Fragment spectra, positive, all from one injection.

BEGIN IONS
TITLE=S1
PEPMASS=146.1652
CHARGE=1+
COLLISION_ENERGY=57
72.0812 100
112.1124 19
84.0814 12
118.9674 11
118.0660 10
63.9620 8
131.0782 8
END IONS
[M+H]+ of C7H19N3, probably spermidine, NCCCCNCCCN. Likely class: Organonitrogen compounds. Eluted at 3.6 min.
Chance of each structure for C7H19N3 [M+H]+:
  spermidine, NCCCCNCCCN: 82%
  none of these: 18%
Annotated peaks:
  72.0812: C4H10N+ from *CCCCN

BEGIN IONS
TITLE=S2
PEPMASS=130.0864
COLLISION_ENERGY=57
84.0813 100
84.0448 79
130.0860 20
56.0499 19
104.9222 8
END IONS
Tentatively Pipecolic acid, O=C(O)C1CCCCN1 (C6H11NO2, [M+H]+). Likely class: Carboxylic acids and derivatives. Eluted at 3.7 min.
Chance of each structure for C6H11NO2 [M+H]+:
  Pipecolic acid, O=C(O)C1CCCCN1: 70%
  none of these: 30%
Annotated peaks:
  56.0499: C3H6N+ (loss of C3H6O2)
  84.0448: C4H6NO+ (loss of C2H6O)
  84.0813: C5H10N+ (loss of CH2O2)
  130.0860: precursor

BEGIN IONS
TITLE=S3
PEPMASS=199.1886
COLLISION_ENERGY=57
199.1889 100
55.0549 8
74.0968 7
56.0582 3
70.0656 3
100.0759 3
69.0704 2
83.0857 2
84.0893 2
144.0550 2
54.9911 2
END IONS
Tentatively Azacyclotridecan-2-one, O=C1CCCCCCCCCCCN1 (C12H23NO, [M+H]+). The selected precursor is its M+1 isotope peak. Eluted at 3.7 min.

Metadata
Instrument: Thermo Q Exactive HF hybrid Orbitrap
This injection: treatment: Zacopridehydrochloridehydrate; material: bacterial growth medium; dose: 20 µM; run type: medium control; medium: Brain Heart Infusion; sample source: bacterial growth media
Title: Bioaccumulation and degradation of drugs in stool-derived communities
